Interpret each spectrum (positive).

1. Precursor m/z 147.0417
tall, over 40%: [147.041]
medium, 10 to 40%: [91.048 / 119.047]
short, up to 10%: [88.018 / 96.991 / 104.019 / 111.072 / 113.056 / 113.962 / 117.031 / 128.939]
Ion formula probably C7H8NaO2+. A better scan would help confirm this. Eluted at 1.3 min.

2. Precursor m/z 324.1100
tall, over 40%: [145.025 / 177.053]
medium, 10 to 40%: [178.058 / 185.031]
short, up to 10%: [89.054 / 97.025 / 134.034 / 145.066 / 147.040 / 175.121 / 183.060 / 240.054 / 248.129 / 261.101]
Ion C15H18NO7+, likely [M+H]+ of C15H17NO7; structure open. A better scan would help confirm this. Eluted at 1.9 min.
Chance of each structure for C15H17NO7 [M+H]+: COc1cc(C=CC(=O)NC(CCC(=O)O)C(=O)O)ccc1O (42%); other (58%)
Peak assignments: 177.053: C10H9O3+

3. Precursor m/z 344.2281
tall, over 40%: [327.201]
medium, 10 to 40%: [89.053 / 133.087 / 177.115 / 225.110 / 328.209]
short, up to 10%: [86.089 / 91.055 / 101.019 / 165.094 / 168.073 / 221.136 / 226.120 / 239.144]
[M+NH4]+ of C14H30O8, probably heptaethylene glycol, OCCOCCOCCOCCOCCOCCOCCO. Class: Organooxygen compounds. A better scan would help confirm this. Eluted at 1.6 min.
Chance of each structure for C14H30O8 [M+NH4]+: heptaethylene glycol, OCCOCCOCCOCCOCCOCCOCCO (89%); other (11%)
Peak assignments: 327.201: C14H31O8+ loss of NH3

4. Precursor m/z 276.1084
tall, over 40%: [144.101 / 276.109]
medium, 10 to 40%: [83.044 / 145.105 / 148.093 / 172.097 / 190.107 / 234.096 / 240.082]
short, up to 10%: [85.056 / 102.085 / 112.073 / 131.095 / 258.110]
Ion formula probably C11H18NO7+. Eluted at 1.3 min.
Peak assignments: 276.109: C11H18NO7+ precursor; 234.096: C9H16NO6+ loss of C2H2O; 190.107: C8H16NO4+ loss of C3H2O3; 172.097: C8H14NO3+; 144.101: C7H14NO2+

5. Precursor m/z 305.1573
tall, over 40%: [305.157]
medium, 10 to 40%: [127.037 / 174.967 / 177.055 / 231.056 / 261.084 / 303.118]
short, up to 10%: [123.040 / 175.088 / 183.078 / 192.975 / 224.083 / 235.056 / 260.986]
Ion formula probably C12H26NaO7+. Another ion of the same compound would help confirm this. Eluted at 1.5 min.

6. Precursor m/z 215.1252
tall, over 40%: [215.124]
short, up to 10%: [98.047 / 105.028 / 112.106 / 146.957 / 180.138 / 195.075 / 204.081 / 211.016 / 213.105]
The ion is C9H20NaO4+. Another ion of the same compound would help confirm this. Eluted at 1.6 min.

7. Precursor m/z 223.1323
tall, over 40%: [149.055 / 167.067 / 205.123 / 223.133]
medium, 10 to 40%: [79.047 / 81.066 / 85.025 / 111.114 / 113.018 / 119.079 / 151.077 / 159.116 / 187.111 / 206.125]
The ion is C13H19O3+. A better scan would help confirm this. Some main peaks are unassigned, so the spectrum may be mixed. Eluted at 1.8 min.

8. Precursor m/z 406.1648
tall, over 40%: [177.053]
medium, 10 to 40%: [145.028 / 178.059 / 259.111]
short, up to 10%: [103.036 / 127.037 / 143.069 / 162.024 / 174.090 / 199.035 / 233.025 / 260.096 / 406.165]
The ion is C24H24NO5+. A better scan would help confirm this. Eluted at 1.5 min.
Peak assignments: 406.165: C24H24NO5+ precursor; 259.111: C19H15O+; 177.053: C10H9O3+; 174.090: C11H12NO+; 145.028: C9H5O2+; 143.069: C7H11O3+

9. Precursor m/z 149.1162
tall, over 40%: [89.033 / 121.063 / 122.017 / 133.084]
Ion formula probably C7H17O3+. A better scan would help confirm this. Eluted at 1.6 min.

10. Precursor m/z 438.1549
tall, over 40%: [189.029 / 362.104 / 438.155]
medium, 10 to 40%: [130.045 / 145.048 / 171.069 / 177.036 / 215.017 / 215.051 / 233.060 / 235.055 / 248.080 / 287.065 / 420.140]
Precursor loses H2O to 420.140. Ranked ion formulas (unconfirmed): C22H25NNaO7+ (score 0.13, explains 96%). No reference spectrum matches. Eluted at 1.4 min.

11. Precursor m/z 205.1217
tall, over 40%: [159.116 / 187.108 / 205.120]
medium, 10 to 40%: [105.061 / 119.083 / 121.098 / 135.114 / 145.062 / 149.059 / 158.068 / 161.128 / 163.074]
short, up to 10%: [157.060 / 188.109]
The ion is C13H17O2+. Eluted at 1.8 min.

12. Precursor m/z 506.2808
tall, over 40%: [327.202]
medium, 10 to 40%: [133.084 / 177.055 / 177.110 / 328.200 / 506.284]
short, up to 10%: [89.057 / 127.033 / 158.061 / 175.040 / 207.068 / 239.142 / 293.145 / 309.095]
Ion C20H44NO13+, likely [M+NH4]+ of C20H40O13; structure open. Class: Organooxygen compounds. A better scan would help confirm this. Eluted at 1.5 min.
Chance of each structure for C20H40O13 [M+NH4]+: OCCOCCOCCOCCOCCOCCOCCOC1OC(CO)C(O)C(O)C1O (in silico) (16%); other (84%)
Peak assignments: 506.284: C20H44NO13+ precursor; 327.202: C14H31O8+; 239.142: C17H19O+; 177.055: C10H9O3+; 158.061: C10H8NO+

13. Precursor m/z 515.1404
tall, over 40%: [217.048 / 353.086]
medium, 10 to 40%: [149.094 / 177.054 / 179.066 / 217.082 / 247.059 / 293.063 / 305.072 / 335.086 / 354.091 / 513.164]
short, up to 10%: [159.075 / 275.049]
The ion is C22H27O14+. A better scan would help confirm this. Eluted at 1.9 min.
Peak assignments: 353.086: C16H17O9+; 305.072: C8H17O12+; 293.063: C14H13O7+; 247.059: C13H11O5+; 217.048: C12H9O4+; 177.054: C10H9O3+; 149.094: C10H13O+

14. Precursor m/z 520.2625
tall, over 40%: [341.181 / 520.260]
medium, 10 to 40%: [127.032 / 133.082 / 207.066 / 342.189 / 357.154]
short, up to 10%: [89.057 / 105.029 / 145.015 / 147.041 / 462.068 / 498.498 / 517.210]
Ion formula probably C20H42NO14+. A better scan would help confirm this. Eluted at 1.6 min.
Peak assignments: 520.260: C20H42NO14+ precursor; 357.154: C17H25O8+; 342.189: C17H28NO6+; 341.181: C14H29O9+; 207.066: C11H11O4+

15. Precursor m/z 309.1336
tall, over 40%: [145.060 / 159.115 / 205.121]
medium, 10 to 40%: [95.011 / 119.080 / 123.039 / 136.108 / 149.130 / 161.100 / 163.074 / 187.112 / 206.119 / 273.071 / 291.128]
Ion formula probably C16H21O6+. Some main peaks are unassigned, so the spectrum may be mixed. Eluted at 1.8 min.

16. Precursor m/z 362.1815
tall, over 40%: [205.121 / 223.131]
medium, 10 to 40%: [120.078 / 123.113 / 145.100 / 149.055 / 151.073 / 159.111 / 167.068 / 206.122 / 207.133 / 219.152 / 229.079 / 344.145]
The ion is C16H28NO8+. A better scan would help confirm this. Eluted at 1.9 min.

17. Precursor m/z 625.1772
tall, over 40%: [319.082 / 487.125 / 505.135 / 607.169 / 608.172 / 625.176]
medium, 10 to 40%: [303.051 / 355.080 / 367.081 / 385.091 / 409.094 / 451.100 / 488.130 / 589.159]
The ion is C28H33O16+. A better scan would help confirm this. Eluted at 1.9 min.
Peak assignments: 625.176: C28H33O16+ precursor; 607.169: C28H31O15+ loss of H2O; 505.135: C24H25O12+; 409.094: C15H21O13+; 385.091: C20H17O8+; 367.081: C20H15O7+; 355.080: C19H15O7+; 319.082: C16H15O7+; 303.051: C15H11O7+

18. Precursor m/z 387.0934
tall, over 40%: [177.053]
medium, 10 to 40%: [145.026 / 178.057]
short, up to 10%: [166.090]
Ion C16H19O11+, likely [M+H]+ of C16H18O11; structure open. A better scan would help confirm this. Eluted at 1.6 min.
Chance of each structure for C16H18O11 [M+H]+: O-Feruloylgalactaric acid, COc1cc(C=CC(=O)OC(C(=O)O)C(O)C(O)C(O)C(=O)O)ccc1O (26%); other (74%)
Peak assignments: 177.053: C10H9O3+

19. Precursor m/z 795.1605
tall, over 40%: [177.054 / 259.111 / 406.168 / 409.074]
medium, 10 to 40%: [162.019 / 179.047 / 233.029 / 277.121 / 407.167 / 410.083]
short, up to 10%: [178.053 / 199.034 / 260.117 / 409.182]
[2M+Na]+ of C16H18O11; best candidate, uncertain: O-Feruloylgalactaric acid, COc1cc(C=CC(=O)OC(C(=O)O)C(O)C(O)C(O)C(=O)O)ccc1O. Another ion of the same compound would help confirm this. Eluted at 1.7 min.
Peak assignments: 233.029: C8H9O8+; 199.034: C10H8NaO3+; 177.054: C10H9O3+

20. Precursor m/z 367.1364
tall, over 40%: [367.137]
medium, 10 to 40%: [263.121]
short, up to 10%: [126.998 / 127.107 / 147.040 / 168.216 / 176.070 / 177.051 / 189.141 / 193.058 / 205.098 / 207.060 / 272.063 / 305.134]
Ion formula probably C16H24NaO8+. A better scan would help confirm this. Eluted at 1.8 min.

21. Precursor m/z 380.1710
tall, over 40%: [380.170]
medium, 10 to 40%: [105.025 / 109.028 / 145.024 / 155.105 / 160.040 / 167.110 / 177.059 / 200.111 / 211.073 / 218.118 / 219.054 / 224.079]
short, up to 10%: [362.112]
Precursor loses C6H10O5 to 218.118. No confident formula. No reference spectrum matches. Eluted at 1.6 min.

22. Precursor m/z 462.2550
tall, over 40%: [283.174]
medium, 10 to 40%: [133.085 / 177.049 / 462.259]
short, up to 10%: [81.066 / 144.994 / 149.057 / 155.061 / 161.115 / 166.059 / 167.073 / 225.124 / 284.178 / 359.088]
Ion C18H40NO12+, likely [M+NH4]+ of C18H36O12; structure open. Class: Organooxygen compounds. A better scan would help confirm this. Eluted at 1.5 min.
Chance of each structure for C18H36O12 [M+NH4]+: OCCOCCOCCOCCOCCOCCOC1OC(CO)C(O)C(O)C1O (in silico) (18%); other (82%)
Peak assignments: 283.174: C12H27O7+; 133.085: C6H13O3+

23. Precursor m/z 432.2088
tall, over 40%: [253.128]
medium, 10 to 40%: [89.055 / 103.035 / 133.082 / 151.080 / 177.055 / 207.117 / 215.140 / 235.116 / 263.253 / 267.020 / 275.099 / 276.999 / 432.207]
The ion is C16H34NO12+. A better scan would help confirm this. Eluted at 1.4 min.

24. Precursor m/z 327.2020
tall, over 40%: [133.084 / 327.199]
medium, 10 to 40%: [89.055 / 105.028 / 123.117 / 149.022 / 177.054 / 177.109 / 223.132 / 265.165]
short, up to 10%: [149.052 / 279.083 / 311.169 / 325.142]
[M+H]+ of C14H30O8; best candidate, uncertain: heptaethylene glycol, OCCOCCOCCOCCOCCOCCOCCO. Eluted at 1.7 min.
Chance of each structure for C14H30O8 [M+H]+: heptaethylene glycol, OCCOCCOCCOCCOCCOCCOCCO (58%); other (42%)
Peak assignments: 327.199: C14H31O8+ precursor; 311.169: C13H27O8+ loss of CH4; 265.165: C12H25O6+ loss of C2H6O2; 223.132: C13H19O3+; 133.084: C6H13O3+; 123.117: C9H15+

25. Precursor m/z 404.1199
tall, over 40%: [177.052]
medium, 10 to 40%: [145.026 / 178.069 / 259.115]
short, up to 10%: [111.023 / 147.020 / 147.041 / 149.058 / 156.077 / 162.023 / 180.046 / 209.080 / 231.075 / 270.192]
The ion is C16H22NO11+. Another ion of the same compound would help confirm this. Some main peaks are unassigned, so the spectrum may be mixed. Eluted at 1.4 min.

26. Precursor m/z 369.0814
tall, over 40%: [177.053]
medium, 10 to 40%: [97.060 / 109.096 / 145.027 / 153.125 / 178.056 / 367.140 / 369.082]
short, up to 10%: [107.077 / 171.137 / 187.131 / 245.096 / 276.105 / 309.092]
Ion formula probably C16H17O10+. Eluted at 1.5 min.
Peak assignments: 369.082: C16H17O10+ precursor; 177.053: C10H9O3+; 145.027: C9H5O2+

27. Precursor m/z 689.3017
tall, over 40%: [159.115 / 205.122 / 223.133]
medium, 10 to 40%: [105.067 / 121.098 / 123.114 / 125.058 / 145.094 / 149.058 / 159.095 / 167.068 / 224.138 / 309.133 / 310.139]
Ion formula probably C32H49O16+. Eluted at 1.9 min.
Peak assignments: 309.133: C16H21O6+; 223.133: C13H19O3+; 205.122: C13H17O2+; 167.068: C9H11O3+; 159.115: C12H15+; 149.058: C9H9O2+; 125.058: C7H9O2+

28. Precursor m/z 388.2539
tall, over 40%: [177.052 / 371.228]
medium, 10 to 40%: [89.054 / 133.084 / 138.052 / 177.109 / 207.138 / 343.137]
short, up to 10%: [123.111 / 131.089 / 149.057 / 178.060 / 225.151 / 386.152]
Ion formula probably C16H38NO9+. Another ion of the same compound would help confirm this. Eluted at 1.8 min.
Peak assignments: 371.228: C16H35O9+ loss of NH3; 207.138: C13H19O2+

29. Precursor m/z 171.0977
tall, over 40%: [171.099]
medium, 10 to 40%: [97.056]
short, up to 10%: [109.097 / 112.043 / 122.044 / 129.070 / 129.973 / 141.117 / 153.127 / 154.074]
Ion formula probably C7H16NaO3+. Another ion of the same compound would help confirm this. Eluted at 1.5 min.

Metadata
Species: Citrus sinensis
Acquired on: maXis 4G
Study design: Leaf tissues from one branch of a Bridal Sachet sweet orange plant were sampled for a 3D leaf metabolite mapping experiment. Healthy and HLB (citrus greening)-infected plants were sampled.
Extract: ethanol (100%)
Material: leaf
Data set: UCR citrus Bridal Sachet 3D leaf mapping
